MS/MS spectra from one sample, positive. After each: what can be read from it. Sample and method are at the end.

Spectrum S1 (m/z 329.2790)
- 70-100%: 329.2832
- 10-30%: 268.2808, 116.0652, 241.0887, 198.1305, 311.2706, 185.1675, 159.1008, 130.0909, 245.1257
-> Tentative composition C18H37N2O3+. This scan alone may not settle the call. Eluted at 4.5 min.

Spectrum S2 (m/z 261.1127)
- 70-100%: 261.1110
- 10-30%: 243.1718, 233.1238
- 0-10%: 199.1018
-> Tentative composition C15H17O4+. This scan alone may not settle the call. Eluted at 4.2 min.

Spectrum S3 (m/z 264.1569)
- 70-100%: 166.0841 [C9H12NO2+ (C6H10O lost)]
- 30-70%: 120.0812 [C8H10N+]
- 10-30%: 264.1567 [precursor], 167.0923
- 0-10%: 246.1481 [C15H20NO2+ (H2O lost)], 99.0801
-> Tentatively Phe-C6:0, CCCCCC(=O)NC(Cc1ccccc1)C(=O)O (C15H21NO3, [M+H]+). Eluted at 4.3 min.
Ranked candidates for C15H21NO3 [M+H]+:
- Phe-C6:0, CCCCCC(=O)NC(Cc1ccccc1)C(=O)O, p=0.64
- 2-(4-methylpentanoylamino)-3-phenylpropanoic acid, CC(C)CCC(=O)NC(Cc1ccccc1)C(=O)O, p=0.07
- none of these, p=0.29

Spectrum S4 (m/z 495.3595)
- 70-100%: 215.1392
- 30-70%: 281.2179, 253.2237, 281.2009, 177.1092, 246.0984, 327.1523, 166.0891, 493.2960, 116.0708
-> Small ions: 116.0708 C5H10NO2+. No formula scored well. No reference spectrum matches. Eluted at 4.4 min.

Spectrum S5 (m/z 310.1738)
- 70-100%: 310.1781 [precursor]
- 30-70%: 264.1686 [C14H22N3O2+ (CH2O2 lost)]
- 10-30%: 193.0954 [C10H13N2O2+], 212.1408
- 0-10%: 192.0533, 211.0963 [C11H15O4+ (C4H9N3 lost)], 239.1310, 193.0635, 253.0844, 183.1190
-> Tentative composition C15H24N3O4+. The call may need more than this one scan. Eluted at 4.4 min.

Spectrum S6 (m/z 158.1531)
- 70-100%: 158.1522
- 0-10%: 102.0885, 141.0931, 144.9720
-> The ion is C9H20NO+. This scan alone may not settle the call. Eluted at 4.4 min.

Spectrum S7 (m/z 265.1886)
- 70-100%: 265.1913 [precursor]
- 10-30%: 247.1775 [C15H23N2O+ (H2O lost)]
- 0-10%: 135.0931 [C8H11N2+], 166.1021, 219.1951, 179.1119, 132.1033 [C6H14NO2+], 122.0885, 248.1897, 219.1682
-> The ion is C15H25N2O2+. This scan alone may not settle the call. Eluted at 4.4 min.

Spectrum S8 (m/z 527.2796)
- 70-100%: 229.1537 [C11H21N2O3+]
- 30-70%: 299.1405
- 10-30%: 244.1248 [C5H18N5O6+], 302.1500, 116.0850, 273.1366, 183.1515, 271.1620, 336.1765, 140.1405
-> Tentative composition C23H39N6O8+. The call may need more than this one scan. Eluted at 4.4 min.

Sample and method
Source: Staphylococcus pasteuri
Mass spectrometer: maXis
Preparation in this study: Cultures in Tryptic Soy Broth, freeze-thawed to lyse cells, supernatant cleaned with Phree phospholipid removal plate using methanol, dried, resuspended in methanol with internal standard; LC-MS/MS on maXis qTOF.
Setting: healthy human skin isolate
Medium: Tryptic Soy Broth
Extract: methanol
Material: bacterial culture supernatant extract
Data set: Staphylococcus healthy skin isolates
